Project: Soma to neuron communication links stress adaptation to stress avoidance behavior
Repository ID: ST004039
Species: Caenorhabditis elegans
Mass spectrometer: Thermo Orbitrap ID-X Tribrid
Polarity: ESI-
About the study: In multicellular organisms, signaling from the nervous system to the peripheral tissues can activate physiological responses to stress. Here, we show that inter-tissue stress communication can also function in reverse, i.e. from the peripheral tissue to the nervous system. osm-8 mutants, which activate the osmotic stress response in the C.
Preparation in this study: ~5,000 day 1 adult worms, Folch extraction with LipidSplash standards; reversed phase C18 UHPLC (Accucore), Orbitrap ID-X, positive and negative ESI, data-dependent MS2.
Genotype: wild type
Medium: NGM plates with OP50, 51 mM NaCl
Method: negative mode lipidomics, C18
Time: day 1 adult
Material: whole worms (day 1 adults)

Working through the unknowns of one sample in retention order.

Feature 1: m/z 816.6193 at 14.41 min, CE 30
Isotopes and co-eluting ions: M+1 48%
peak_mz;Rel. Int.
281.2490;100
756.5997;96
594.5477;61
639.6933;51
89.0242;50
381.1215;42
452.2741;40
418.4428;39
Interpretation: Probably HexCer 37:1;O3, C43H83NO9, as [M+CH3COO]-.
Peak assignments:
  756.5997 C43H82NO9- (loss of C2H4O2)
  594.5477 C37H72NO4-
  418.4428 C29H56N-
  281.2490 C18H33O2-
  89.0242 C3H5O3-

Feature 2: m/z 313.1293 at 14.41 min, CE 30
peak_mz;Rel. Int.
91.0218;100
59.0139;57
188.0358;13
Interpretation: Best ion formula, uncertain: C15H21O7-. This scan alone may not settle the call. The spectrum may be mixed.

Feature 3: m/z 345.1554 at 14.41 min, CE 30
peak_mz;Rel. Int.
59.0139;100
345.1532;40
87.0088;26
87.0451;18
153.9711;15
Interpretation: Best ion formula, uncertain: C16H25O8-. The spectrum may be mixed.
Peak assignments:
  345.1532 precursor
  87.0451 C4H7O2-
  87.0088 C3H3O3-
  59.0139 C2H3O2-

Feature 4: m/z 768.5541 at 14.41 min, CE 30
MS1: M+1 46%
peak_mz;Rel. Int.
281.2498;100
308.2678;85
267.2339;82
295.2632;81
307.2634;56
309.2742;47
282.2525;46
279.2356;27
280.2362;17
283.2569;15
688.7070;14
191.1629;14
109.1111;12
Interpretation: Best ion formula, uncertain: C43H79NO8P-. This scan alone may not settle the call.

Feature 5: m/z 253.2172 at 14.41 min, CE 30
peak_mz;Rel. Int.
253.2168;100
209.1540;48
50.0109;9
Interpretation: Ion formula C16H29O2-; adduct and structure open. This scan alone may not settle the call. The spectrum may be mixed.
Peak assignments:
  253.2168 precursor
  209.1540 C13H21O2- (loss of C3H8)

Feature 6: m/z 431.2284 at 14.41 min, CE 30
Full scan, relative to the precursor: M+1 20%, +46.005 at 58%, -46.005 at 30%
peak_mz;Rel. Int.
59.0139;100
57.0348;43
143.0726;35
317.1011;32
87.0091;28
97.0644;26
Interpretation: Best ion formula, uncertain: C21H35O9-.
Peak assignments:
  87.0091 C3H3O3-
  59.0139 C2H3O2-
  57.0348 C3H5O-

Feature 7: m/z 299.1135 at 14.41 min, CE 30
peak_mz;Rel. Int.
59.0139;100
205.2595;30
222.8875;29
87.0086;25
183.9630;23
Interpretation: Best ion formula, uncertain: C14H19O7-. The spectrum may be mixed.
Peak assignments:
  87.0086 C3H3O3-
  59.0139 C2H3O2-

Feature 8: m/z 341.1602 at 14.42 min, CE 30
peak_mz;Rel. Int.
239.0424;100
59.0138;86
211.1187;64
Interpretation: Best ion formula, uncertain: C17H25O7-. This scan alone may not settle the call. The spectrum may be mixed.
Peak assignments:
  211.1187 C8H19O6- (loss of C9H6O)
  59.0138 C2H3O2-

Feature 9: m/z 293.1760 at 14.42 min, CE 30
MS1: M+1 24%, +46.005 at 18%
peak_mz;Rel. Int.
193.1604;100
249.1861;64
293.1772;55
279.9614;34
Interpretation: Best ion formula, uncertain: C17H25O4-.
Peak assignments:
  293.1772 precursor
  249.1861 C16H25O2- (loss of CO2)
  193.1604 C13H21O- (loss of C4H4O3)

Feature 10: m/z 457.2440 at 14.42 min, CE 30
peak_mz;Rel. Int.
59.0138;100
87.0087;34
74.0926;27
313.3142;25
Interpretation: Best ion formula, uncertain: C23H37O9-. The spectrum may be mixed.
Peak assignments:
  87.0087 C3H3O3-
  59.0138 C2H3O2-

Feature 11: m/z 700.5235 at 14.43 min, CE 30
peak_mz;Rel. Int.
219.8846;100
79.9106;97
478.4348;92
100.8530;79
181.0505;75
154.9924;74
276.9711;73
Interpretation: Best ion formula, uncertain: C43H71O7-. The selected precursor is its M+1 isotope peak. The spectrum may be mixed.

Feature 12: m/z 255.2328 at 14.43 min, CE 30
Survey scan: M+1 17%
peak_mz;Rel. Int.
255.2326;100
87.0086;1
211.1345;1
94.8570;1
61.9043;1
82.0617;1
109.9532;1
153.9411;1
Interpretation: Best ion formula, uncertain: C16H31O2-. Possibly formed in the source.

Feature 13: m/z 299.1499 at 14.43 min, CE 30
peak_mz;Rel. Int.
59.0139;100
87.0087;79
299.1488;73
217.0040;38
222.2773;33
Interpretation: Best ion formula, uncertain: C15H23O6-. This scan alone may not settle the call. The spectrum may be mixed.
Peak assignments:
  299.1488 precursor
  87.0087 C3H3O3-
  59.0139 C2H3O2-

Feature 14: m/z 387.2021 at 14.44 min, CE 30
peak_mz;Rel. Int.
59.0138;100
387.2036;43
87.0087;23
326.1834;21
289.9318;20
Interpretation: Best ion formula, uncertain: C19H31O8-. The spectrum may be mixed.
Peak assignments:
  387.2036 precursor
  87.0087 C3H3O3-
  59.0138 C2H3O2-

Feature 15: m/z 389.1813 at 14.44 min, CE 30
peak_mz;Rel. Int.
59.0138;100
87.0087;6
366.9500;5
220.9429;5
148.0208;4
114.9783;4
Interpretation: Best ion formula, uncertain: C18H29O9-. The spectrum may be mixed.
Peak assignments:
  87.0087 C3H3O3-
  59.0138 C2H3O2-

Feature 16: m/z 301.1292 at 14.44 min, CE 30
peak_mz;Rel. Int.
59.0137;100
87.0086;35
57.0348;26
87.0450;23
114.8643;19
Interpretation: Best ion formula, uncertain: C14H21O7-. The spectrum may be mixed.
Peak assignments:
  87.0450 C4H7O2-
  87.0086 C3H3O3-
  59.0137 C2H3O2-
  57.0348 C3H5O-
